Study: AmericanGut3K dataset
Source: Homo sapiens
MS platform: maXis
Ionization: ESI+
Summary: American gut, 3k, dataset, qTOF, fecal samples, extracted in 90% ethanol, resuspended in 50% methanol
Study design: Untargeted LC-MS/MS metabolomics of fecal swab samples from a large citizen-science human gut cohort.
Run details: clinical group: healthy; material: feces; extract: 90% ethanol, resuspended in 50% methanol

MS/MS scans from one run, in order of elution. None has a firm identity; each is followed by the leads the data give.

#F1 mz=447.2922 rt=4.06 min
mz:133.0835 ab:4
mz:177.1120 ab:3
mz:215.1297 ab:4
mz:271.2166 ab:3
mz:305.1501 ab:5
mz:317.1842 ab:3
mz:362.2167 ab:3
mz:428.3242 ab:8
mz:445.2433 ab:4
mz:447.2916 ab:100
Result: Tentative composition C21H44NaO8+. Another ion of the same compound would help confirm this.

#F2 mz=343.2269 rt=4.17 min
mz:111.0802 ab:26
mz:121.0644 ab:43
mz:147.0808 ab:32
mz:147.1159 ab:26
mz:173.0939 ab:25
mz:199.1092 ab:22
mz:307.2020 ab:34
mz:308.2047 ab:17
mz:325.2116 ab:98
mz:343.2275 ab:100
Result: Ion formula C22H31O3+; adduct and structure open.

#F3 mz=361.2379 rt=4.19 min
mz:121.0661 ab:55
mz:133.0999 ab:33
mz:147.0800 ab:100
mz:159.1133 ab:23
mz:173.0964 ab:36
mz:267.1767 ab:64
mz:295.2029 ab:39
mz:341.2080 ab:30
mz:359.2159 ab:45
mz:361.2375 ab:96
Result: Ion formula C22H33O4+; adduct and structure open. This scan alone may not settle the call.

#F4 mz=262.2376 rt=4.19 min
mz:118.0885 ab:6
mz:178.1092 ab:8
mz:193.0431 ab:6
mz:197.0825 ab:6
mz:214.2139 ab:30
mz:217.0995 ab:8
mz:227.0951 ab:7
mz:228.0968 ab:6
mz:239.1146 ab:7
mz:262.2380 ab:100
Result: Tentative composition C14H32NO3+. This scan alone may not settle the call.

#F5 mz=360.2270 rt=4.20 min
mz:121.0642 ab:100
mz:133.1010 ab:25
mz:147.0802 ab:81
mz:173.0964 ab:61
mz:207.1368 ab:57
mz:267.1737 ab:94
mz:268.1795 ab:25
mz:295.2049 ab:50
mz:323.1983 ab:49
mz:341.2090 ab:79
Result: Formula candidates: C20H30N3O3+ 0.75. If right, neutral C20H29N3O3, [M+H]+. Assuming C20H30N3O3+: assigned ions: 267.1737 C19H23O+, 207.1368 C13H19O2+, 173.0964 C12H13O+, 147.0802 C10H11O+, 133.1010 C10H13+, 121.0642 C8H9O+. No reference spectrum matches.

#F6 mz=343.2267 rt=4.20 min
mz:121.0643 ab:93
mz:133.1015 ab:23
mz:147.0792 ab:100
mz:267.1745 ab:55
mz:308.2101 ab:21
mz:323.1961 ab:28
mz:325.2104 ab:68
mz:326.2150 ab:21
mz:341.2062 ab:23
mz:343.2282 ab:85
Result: Ion formula C22H31O3+; adduct and structure open.

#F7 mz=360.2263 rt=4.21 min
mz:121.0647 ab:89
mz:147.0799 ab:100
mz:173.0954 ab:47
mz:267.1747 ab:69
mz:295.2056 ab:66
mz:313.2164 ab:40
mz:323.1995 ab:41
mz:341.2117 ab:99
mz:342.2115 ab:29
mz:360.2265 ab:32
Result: No formula scored well. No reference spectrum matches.

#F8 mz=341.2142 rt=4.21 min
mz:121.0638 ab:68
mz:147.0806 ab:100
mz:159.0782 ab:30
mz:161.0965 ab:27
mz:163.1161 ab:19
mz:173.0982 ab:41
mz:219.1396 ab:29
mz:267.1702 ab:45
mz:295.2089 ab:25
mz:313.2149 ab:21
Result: Mass differences fit CH2O2 to 295.2089. No formula scored well. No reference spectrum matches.

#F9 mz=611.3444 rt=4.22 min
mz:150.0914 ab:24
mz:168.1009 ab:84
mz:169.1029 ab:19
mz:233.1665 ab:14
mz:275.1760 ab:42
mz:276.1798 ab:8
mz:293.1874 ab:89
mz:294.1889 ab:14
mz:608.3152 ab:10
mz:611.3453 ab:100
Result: Likely formula C33H46N4O7 ([M+H]+, ion C33H47N4O7+). This scan alone may not settle the call.
Peak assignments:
  m/z 611.3453 C33H47N4O7+ (precursor)
  m/z 293.1874 C16H25N2O3+
  m/z 275.1760 C16H23N2O2+
  m/z 168.1009 C9H14NO2+
  m/z 150.0914 C9H12NO+

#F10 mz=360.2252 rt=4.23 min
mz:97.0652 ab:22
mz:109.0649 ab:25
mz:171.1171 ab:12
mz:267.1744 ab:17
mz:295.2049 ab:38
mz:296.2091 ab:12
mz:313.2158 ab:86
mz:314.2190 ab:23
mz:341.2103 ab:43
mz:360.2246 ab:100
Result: Small ions: 109.0649 C7H9O+, 97.0652 C6H9O+. No formula scored well. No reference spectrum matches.

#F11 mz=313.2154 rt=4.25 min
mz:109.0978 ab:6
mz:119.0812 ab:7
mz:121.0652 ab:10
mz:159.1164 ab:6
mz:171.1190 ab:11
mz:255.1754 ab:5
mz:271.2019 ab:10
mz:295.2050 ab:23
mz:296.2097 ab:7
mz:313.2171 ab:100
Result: Ion formula C21H29O2+; adduct and structure open.

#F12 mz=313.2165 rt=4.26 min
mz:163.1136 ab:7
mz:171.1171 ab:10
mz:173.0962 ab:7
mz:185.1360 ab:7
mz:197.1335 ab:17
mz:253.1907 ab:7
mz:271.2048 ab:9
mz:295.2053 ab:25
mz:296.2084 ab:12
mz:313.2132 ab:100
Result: Mass differences fit H2O to 295.2053, C2H2O to 271.2048. Small ions: 171.1171 C13H15+. No formula scored well. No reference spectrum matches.

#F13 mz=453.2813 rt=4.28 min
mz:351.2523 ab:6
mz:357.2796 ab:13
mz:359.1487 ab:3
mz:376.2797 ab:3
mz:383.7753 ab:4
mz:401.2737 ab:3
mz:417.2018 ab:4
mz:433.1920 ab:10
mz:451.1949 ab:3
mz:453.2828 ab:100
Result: No formula scored well. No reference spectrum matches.

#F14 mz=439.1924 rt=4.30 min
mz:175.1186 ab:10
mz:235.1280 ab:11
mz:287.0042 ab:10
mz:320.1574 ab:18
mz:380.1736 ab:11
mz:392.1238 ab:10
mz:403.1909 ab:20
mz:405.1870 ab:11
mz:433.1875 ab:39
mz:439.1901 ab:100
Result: Tentative composition C20H32NaO9+. This scan alone may not settle the call.

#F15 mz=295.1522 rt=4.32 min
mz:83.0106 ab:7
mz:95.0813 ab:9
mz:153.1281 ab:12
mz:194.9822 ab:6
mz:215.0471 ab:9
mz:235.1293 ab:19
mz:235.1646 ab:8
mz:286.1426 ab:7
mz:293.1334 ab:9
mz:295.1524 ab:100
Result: Tentative composition C14H24NaO5+.
